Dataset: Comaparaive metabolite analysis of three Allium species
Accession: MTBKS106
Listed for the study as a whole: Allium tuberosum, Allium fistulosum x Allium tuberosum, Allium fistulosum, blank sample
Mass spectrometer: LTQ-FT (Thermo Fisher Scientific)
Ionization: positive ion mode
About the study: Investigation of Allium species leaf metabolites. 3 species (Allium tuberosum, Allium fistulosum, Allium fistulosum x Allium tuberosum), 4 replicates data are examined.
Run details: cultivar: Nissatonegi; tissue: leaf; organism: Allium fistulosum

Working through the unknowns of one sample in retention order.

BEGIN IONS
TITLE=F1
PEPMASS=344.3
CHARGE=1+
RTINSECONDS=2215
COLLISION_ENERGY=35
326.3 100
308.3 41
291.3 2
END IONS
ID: The ion is C20H42NO3+. This scan alone may not settle the call.

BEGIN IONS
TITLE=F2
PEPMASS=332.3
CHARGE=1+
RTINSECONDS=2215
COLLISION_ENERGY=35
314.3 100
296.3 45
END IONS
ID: Best ion formula, uncertain: C19H42NO3+. This scan alone may not settle the call.

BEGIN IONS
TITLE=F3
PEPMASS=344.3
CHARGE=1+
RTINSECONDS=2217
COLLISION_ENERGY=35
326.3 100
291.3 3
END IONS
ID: The ion is C20H42NO3+. This scan alone may not settle the call.

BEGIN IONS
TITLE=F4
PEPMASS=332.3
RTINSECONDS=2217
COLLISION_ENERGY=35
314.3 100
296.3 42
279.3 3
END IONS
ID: Best ion formula, uncertain: C19H42NO3+. This scan alone may not settle the call.

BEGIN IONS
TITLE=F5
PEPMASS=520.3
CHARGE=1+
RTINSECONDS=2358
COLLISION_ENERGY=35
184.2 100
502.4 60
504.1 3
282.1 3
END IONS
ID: Best ion formula, uncertain: C26H51NO7P+. This scan alone may not settle the call.

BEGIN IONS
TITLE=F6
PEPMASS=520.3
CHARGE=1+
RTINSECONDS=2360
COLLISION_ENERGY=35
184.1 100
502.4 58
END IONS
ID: Best ion formula, uncertain: C26H51NO7P+. This scan alone may not settle the call. (p = 0.76)

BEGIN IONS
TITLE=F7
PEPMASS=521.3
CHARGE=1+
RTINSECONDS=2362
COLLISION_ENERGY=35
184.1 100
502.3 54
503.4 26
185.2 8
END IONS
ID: Best ion formula, uncertain: C26H51NO7P+. The selected precursor is its M+1 isotope peak. (p = 0.74)

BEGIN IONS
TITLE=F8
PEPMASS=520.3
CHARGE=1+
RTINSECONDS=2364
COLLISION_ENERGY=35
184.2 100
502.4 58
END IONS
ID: Best ion formula, uncertain: C26H51NO7P+. This scan alone may not settle the call.

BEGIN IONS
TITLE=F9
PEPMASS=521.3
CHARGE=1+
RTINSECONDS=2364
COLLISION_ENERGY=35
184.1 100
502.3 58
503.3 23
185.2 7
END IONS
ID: Tentatively the lipid LPC 18:2 (C26H50NO7P, [M+H]+). The selected precursor is its M+1 isotope peak. (p = 0.55)

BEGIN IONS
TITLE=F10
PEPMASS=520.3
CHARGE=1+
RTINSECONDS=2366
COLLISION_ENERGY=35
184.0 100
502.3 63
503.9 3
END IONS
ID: Best ion formula, uncertain: C26H51NO7P+. This scan alone may not settle the call. (p = 0.69)

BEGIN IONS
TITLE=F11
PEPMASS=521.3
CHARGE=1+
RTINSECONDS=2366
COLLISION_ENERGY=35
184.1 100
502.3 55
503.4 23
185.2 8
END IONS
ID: Best ion formula, uncertain: C26H51NO7P+. The selected precursor is its M+1 isotope peak.

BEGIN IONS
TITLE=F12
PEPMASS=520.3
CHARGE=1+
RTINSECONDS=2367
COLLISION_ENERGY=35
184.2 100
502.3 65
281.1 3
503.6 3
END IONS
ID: Best ion formula, uncertain: C26H51NO7P+. This scan alone may not settle the call.

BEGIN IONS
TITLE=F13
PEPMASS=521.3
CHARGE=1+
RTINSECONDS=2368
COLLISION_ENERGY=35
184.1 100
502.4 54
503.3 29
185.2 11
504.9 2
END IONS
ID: Best ion formula, uncertain: C26H51NO7P+. The selected precursor is its M+1 isotope peak.

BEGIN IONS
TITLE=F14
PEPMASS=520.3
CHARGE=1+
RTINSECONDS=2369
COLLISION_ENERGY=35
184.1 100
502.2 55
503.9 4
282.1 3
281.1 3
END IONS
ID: Best ion formula, uncertain: C26H51NO7P+. This scan alone may not settle the call.

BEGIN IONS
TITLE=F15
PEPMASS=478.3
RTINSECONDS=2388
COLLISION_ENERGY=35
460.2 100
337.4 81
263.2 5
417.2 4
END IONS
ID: Best ion formula, uncertain: C23H45NO7P+. This scan alone may not settle the call.

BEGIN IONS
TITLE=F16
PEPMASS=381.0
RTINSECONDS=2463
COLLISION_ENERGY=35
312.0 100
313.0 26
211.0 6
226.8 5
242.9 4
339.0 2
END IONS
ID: Reads as inorganic or metal-containing ion. (p = 0.65)

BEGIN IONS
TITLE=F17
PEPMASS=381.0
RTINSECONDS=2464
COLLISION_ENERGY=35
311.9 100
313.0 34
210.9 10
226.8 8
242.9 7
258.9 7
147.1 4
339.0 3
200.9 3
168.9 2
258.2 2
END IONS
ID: Reads as inorganic or metal-containing ion. (p = 0.65)

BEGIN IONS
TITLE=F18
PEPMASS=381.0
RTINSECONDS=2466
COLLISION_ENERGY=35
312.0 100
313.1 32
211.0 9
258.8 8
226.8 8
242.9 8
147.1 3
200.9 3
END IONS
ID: Reads as inorganic or metal-containing ion. This scan alone may not settle the call. (p = 0.78)

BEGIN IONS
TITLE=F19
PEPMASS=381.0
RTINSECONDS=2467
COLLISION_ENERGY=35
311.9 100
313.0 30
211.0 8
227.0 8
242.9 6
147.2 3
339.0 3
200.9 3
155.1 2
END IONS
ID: Reads as inorganic or metal-containing ion. (p = 0.65)

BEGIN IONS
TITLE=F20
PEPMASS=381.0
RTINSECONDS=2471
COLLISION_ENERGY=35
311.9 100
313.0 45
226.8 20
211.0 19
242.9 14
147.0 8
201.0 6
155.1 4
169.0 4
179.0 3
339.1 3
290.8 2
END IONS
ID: Reads as inorganic or metal-containing ion. (p = 0.65)

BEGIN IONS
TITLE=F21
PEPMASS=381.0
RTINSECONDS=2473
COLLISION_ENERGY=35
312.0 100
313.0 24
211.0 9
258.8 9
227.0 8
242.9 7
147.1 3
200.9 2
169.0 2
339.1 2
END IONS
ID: Reads as inorganic or metal-containing ion. (p = 0.65)

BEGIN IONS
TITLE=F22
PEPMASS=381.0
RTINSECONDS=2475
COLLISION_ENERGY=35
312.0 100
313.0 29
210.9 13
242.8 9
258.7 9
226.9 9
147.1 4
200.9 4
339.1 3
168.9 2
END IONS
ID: Reads as inorganic or metal-containing ion. (p = 0.65)

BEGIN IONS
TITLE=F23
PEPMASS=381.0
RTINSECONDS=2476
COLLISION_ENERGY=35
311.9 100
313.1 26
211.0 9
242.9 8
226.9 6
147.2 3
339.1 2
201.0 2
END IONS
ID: Reads as inorganic or metal-containing ion. (p = 0.80)

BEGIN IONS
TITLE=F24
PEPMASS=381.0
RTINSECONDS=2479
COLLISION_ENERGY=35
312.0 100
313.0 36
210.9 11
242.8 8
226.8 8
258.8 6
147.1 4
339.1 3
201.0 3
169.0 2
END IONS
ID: Reads as inorganic or metal-containing ion. (p = 0.65)

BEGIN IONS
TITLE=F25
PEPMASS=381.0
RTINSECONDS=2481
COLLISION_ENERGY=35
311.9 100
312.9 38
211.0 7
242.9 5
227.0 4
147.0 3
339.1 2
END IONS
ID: Reads as inorganic or metal-containing ion. (p = 0.65)
